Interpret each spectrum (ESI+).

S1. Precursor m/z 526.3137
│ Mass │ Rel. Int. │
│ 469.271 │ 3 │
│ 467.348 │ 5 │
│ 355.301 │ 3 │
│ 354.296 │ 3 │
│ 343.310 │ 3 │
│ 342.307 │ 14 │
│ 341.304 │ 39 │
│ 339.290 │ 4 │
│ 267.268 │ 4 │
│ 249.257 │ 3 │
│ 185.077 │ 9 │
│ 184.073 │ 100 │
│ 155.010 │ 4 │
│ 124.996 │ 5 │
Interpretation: A weak lead: LPS 18:0, C24H48NO9P, [M+H]+. Retention time: 9.3 min.
Peak formulas, by exact mass: 341.304 C21H41O3+ | 184.073 C5H15NO4P+ | 155.010 C3H8O5P+

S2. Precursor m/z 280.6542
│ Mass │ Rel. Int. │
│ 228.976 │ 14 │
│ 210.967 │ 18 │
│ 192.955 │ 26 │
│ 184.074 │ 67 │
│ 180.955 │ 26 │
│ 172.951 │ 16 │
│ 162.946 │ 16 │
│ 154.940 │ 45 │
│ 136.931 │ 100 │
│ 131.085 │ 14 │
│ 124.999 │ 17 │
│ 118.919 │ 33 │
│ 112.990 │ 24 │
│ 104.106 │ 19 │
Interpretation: Likely inorganic or metal-containing ion. Retention time: 8.9 min.

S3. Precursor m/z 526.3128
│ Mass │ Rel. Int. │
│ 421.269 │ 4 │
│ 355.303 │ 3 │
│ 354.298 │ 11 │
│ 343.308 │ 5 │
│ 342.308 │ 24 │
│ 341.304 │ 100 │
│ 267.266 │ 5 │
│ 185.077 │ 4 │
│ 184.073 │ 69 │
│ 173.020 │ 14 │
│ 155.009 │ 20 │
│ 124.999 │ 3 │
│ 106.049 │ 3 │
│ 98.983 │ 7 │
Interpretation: A weak lead: LPS 18:0, C24H48NO9P, [M+H]+. Retention time: 9.3 min.
Peak formulas, by exact mass: 421.269 C21H42O6P+ | 354.298 C21H40NO3+ | 341.304 C21H41O3+ | 267.266 C18H35O+ | 184.073 C5H15NO4P+ | 173.020 C3H10O6P+ | 155.009 C3H8O5P+ | 98.983 H4O4P+

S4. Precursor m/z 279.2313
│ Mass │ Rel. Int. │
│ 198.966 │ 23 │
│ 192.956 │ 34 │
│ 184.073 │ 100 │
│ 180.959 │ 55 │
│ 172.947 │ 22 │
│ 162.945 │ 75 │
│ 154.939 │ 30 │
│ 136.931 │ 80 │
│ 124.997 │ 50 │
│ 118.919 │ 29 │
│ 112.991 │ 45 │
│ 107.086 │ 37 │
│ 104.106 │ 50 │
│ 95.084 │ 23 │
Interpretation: No annotation. Retention time: 9.0 min.

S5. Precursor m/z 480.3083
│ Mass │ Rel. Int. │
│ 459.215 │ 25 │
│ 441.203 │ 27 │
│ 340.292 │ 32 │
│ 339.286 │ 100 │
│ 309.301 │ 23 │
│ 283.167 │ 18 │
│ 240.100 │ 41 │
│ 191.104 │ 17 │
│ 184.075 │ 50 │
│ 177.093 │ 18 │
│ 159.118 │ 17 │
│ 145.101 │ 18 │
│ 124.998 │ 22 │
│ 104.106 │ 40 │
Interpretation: Composition C23H47NO7P+; not identified further. Retention time: 9.1 min.

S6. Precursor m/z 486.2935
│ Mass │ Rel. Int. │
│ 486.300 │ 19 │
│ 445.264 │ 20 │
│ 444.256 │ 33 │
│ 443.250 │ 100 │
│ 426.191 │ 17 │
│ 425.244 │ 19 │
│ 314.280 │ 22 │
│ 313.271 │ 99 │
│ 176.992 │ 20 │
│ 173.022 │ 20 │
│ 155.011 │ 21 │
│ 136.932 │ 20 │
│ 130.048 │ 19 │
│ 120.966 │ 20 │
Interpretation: A weak lead: LPE O-18:2, C23H46NO6P, [M+Na]+. A better scan would help confirm this. Retention time: 9.2 min.
Peak formulas, by exact mass: 445.264 C21H43NaO6P+ (loss of C2H3N) | 443.250 C21H41NaO6P+ (loss of C2H5N) | 425.244 C21H39NaO5P+ (loss of C2H7NO) | 314.280 C20H37NNa+ | 313.271 C19H37O3+ | 176.992 C3H7NaO5P+ | 155.011 C3H8O5P+ | 130.048 C3H9NNaO3+

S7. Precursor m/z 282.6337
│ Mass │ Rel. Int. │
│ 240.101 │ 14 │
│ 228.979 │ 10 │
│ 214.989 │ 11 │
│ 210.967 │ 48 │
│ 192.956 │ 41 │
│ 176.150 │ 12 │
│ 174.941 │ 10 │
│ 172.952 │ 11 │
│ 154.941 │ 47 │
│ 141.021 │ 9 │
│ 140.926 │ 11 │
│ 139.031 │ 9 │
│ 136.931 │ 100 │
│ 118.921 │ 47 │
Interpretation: Likely inorganic or metal-containing ion. Retention time: 9.4 min.

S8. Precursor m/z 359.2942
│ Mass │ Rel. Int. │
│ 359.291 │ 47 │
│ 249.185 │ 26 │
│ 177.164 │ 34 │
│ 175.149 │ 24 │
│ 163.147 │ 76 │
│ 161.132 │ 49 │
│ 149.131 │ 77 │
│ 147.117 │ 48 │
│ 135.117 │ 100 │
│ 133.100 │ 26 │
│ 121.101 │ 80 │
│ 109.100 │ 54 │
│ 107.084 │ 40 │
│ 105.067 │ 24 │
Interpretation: [M+H-H2O]+ of C24H40O3; a weak lead is Lithocholic acid, CC(CCC(=O)O)C1CCC2C3CCC4CC(O)CCC4(C)C3CCC12C or something close to it. Likely class: Steroids and steroid derivatives. Retention time: 9.2 min.
Candidates for C24H40O3 [M+H-H2O]+, with the chance of each: 0.47 Lithocholic acid, CC(CCC(=O)O)C1CCC2C3CCC4CC(O)CCC4(C)C3CCC12C | 0.04 CC(CCC(=O)O)C1CCC2C3CCC4CCCC(O)C4(C)C3CCC12C | 0.03 CC(CCC1CCC2C3CCC4CC(O)CCC4(C)C3CCC12C)C(=O)O | 0.46 none of these
Peak formulas, by exact mass: 359.291 C24H39O2+ precursor | 249.185 C16H25O2+ | 177.164 C13H21+ | 163.147 C12H19+ | 161.132 C12H17+ | 149.131 C11H17+ | 147.117 C11H15+ | 135.117 C10H15+ | 133.100 C10H13+ | 121.101 C9H13+ | 109.100 C8H13+ | 107.084 C8H11+

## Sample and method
Species: Mus musculus
Mass spectrometer: maXis
Preparation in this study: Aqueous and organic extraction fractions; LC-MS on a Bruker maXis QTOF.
Extract: aqueous
Title: Mouse dataset
